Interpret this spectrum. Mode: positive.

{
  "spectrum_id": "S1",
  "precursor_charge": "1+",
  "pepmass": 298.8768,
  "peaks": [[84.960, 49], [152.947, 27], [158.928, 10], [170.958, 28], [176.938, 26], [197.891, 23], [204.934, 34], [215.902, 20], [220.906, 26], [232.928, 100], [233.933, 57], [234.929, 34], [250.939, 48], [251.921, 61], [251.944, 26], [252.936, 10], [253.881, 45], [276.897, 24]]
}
Reads as inorganic or metal-containing ion. RT = 468 s

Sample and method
Sample origin: Homo sapiens
Mass spectrometer: Q Exactive
Study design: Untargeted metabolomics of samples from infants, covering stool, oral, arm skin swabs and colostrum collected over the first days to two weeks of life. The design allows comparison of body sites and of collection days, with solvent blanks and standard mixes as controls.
Sample: method: C18 reverse phase, positive ESI, Q Exactive; extract: ethanol-water (9:1); time: day 7; material: oral cavity swab
Repository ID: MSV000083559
